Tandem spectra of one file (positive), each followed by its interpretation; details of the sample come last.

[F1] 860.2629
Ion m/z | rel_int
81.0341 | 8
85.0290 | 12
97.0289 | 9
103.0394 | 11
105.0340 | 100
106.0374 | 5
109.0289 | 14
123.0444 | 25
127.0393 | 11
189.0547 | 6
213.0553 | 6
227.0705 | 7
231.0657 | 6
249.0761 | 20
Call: Low-mass fragments fit 127.0393 C6H7O3+, 123.0444 C7H7O2+, 109.0289 C6H5O2+, 103.0394 C4H7O3+, 97.0289 C5H5O2+, 85.0290 C4H5O2+, 81.0341 C5H5O+. tR 2.7 min.

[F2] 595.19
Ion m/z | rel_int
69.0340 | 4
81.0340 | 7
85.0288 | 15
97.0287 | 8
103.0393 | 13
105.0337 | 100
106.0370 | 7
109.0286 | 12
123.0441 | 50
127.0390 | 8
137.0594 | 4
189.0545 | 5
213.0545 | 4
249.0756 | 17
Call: Low-mass fragments fit 127.0390 C6H7O3+, 123.0441 C7H7O2+, 109.0286 C6H5O2+, 103.0393 C4H7O3+, 97.0287 C5H5O2+, 85.0288 C4H5O2+, 81.0340 C5H5O+. tR 2.4 min.

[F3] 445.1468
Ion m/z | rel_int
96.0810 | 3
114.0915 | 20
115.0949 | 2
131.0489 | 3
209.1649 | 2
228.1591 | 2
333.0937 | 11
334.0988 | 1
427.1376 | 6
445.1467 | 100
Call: Low-mass fragments fit 114.0915 C6H12NO+, 96.0810 C6H10N+. tR 2.6 min.

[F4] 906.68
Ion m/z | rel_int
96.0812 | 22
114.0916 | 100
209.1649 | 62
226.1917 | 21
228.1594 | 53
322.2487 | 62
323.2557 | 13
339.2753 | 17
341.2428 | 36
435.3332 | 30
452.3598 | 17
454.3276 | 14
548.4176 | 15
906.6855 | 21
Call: Low-mass fragments fit 114.0916 C6H12NO+, 96.0812 C6H10N+. tR 2.5 min.

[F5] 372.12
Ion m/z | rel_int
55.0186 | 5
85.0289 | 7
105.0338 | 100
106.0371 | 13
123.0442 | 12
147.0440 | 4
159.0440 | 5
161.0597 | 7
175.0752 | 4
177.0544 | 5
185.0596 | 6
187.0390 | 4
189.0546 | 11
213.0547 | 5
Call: Low-mass fragments fit 123.0442 C7H7O2+, 85.0289 C4H5O2+. tR 2.4 min.

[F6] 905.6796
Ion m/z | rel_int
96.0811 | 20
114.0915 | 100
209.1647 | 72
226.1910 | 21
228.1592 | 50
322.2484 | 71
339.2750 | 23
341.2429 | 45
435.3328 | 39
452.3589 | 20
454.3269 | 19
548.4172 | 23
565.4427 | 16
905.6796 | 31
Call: Low-mass fragments fit 114.0915 C6H12NO+, 96.0811 C6H10N+. tR 2.5 min.

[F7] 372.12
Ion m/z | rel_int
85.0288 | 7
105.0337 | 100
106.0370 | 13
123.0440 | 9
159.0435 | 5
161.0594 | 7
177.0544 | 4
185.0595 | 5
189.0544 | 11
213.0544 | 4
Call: Low-mass fragments fit 123.0440 C7H7O2+, 85.0288 C4H5O2+. tR 2.8 min.

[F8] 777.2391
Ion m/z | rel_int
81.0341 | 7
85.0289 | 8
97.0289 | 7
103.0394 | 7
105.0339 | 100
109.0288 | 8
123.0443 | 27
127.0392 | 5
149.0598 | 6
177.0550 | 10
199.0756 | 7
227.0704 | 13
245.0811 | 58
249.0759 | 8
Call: Low-mass fragments fit 127.0392 C6H7O3+, 123.0443 C7H7O2+, 109.0288 C6H5O2+, 103.0394 C4H7O3+, 97.0289 C5H5O2+, 85.0289 C4H5O2+, 81.0341 C5H5O+. tR 2.4 min.

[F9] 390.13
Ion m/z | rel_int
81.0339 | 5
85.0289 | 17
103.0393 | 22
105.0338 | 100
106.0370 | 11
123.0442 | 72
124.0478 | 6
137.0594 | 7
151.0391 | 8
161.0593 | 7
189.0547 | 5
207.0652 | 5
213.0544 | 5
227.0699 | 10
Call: Low-mass fragments fit 123.0442 C7H7O2+, 103.0393 C4H7O3+, 85.0289 C4H5O2+, 81.0339 C5H5O+. tR 2.4 min.

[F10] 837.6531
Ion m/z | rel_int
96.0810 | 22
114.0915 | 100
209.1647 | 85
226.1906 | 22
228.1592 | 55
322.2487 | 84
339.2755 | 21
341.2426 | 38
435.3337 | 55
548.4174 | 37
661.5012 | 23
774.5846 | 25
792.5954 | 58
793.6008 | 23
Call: Low-mass fragments fit 114.0915 C6H12NO+, 96.0810 C6H10N+. tR 2.4 min.

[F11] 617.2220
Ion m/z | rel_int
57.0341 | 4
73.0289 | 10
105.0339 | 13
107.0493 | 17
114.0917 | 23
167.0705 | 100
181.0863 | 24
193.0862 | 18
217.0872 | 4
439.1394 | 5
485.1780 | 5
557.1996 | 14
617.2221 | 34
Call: Low-mass fragments fit 167.0705 C9H11O3+, 114.0917 C6H12NO+, 107.0493 C7H7O+, 73.0289 C3H5O2+. tR 2.7 min.

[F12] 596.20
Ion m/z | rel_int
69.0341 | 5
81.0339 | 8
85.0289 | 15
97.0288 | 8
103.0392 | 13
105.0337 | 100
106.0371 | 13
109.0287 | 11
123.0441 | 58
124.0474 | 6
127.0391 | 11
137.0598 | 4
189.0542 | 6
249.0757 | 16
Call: Low-mass fragments fit 127.0391 C6H7O3+, 123.0441 C7H7O2+, 109.0287 C6H5O2+, 103.0392 C4H7O3+, 97.0288 C5H5O2+, 85.0289 C4H5O2+, 81.0339 C5H5O+. tR 2.5 min.

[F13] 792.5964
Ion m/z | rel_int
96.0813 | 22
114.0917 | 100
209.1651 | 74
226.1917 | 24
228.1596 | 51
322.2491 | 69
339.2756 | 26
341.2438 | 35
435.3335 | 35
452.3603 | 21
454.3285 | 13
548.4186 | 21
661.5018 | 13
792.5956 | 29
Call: Low-mass fragments fit 114.0917 C6H12NO+, 96.0813 C6H10N+. tR 2.4 min.

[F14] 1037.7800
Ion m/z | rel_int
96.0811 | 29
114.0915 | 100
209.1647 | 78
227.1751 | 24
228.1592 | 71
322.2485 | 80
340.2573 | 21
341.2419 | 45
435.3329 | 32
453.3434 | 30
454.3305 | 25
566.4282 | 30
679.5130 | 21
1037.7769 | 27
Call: Low-mass fragments fit 114.0915 C6H12NO+, 96.0811 C6H10N+. tR 2.3 min.

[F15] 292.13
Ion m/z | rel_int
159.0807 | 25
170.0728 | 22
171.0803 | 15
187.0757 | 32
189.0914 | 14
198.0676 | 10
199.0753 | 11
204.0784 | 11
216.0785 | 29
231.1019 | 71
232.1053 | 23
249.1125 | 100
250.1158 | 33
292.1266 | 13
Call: Likely calcium adduct ion: CaC10H24N2O5+. Confidence 0.55. tR 2.7 min.

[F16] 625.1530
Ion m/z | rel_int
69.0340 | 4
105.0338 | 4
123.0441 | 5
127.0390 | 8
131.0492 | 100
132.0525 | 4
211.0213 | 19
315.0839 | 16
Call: Low-mass fragments fit 127.0390 C6H7O3+, 123.0441 C7H7O2+. tR 2.6 min.

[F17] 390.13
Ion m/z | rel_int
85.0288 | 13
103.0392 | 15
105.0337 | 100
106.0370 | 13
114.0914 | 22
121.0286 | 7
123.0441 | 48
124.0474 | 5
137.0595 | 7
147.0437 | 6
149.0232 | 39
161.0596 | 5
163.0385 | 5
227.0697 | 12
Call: Low-mass fragments fit 123.0441 C7H7O2+, 114.0914 C6H12NO+, 103.0392 C4H7O3+, 85.0288 C4H5O2+. tR 2.8 min.

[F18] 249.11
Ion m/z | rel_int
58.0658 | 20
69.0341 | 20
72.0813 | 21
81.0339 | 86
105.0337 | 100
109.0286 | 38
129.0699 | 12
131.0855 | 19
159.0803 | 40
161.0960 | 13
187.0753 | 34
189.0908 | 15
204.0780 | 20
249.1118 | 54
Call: Low-mass fragments fit 109.0286 C6H5O2+, 81.0339 C5H5O+, 72.0813 C4H10N+, 69.0341 C4H5O+. tR 2.7 min.

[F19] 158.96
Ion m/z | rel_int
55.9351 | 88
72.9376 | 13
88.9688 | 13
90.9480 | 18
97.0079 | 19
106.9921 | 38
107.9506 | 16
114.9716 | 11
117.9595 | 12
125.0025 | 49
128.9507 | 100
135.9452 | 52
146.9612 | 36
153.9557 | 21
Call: Likely inorganic or metal-containing ion. Confidence 0.80. tR 2.6 min.

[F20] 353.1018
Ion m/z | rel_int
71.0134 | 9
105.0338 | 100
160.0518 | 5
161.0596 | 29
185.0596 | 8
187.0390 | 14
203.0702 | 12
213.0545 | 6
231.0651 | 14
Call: Low-mass fragments fit 71.0134 C3H3O2+. tR 2.3 min.

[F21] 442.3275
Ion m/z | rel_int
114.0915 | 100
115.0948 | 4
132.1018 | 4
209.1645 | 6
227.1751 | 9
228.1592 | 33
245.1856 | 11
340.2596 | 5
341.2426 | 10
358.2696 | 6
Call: Low-mass fragments fit 114.0915 C6H12NO+. tR 2.7 min.

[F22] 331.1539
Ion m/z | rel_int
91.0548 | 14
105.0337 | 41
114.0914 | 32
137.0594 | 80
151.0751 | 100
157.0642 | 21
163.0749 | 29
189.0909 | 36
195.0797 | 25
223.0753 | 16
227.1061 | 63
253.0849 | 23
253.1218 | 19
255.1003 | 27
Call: Low-mass fragments fit 114.0914 C6H12NO+, 91.0548 C7H7+. tR 2.7 min.

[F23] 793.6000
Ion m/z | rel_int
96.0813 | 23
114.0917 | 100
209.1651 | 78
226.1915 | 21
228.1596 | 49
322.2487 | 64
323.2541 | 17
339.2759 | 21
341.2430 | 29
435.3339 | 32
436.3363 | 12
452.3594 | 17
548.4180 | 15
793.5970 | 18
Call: Low-mass fragments fit 114.0917 C6H12NO+, 96.0813 C6H10N+. tR 2.4 min.

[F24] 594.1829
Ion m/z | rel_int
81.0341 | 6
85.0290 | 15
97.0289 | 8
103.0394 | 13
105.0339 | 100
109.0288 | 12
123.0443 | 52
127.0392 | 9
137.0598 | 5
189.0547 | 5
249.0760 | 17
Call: Low-mass fragments fit 127.0392 C6H7O3+, 123.0443 C7H7O2+, 109.0288 C6H5O2+, 103.0394 C4H7O3+, 97.0289 C5H5O2+, 85.0290 C4H5O2+, 81.0341 C5H5O+. tR 2.4 min.

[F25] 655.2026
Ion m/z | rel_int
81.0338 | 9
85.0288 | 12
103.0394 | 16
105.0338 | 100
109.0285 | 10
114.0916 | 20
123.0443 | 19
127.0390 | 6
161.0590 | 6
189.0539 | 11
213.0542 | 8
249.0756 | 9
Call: Low-mass fragments fit 127.0390 C6H7O3+, 123.0443 C7H7O2+, 114.0916 C6H12NO+, 109.0285 C6H5O2+, 103.0394 C4H7O3+, 85.0288 C4H5O2+, 81.0338 C5H5O+. tR 2.7 min.

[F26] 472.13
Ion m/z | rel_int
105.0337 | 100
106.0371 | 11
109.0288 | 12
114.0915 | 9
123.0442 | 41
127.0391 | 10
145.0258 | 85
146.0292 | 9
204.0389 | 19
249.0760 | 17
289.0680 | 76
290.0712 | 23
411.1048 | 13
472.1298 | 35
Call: Low-mass fragments fit 127.0391 C6H7O3+, 123.0442 C7H7O2+, 114.0915 C6H12NO+, 109.0288 C6H5O2+. tR 2.8 min.

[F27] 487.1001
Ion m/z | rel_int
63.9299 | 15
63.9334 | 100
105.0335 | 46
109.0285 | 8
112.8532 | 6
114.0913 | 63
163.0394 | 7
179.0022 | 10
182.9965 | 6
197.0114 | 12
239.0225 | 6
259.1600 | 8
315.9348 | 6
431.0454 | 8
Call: Low-mass fragments fit 114.0913 C6H12NO+, 109.0285 C6H5O2+. tR 2.8 min.

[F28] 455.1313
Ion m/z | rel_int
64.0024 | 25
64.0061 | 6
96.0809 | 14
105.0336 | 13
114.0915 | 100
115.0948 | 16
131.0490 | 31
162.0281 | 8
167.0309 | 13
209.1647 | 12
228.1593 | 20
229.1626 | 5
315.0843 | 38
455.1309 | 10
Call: Low-mass fragments fit 114.0915 C6H12NO+, 96.0809 C6H10N+. tR 2.6 min.

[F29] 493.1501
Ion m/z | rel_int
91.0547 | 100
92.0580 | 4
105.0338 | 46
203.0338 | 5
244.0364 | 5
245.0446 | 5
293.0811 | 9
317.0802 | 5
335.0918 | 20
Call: Low-mass fragments fit 91.0547 C7H7+. Commonly read as 91.0547 (benzyl or tropylium), though other structures fit. tR 2.7 min.

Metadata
Organism: Euphorbiaceae
Mass spectrometer: Q-Exactive Plus
Preparation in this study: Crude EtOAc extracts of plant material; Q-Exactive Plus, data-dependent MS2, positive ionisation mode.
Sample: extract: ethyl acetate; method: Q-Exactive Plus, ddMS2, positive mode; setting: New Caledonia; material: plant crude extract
Title: New Caledonian Euphorbiaceae part1
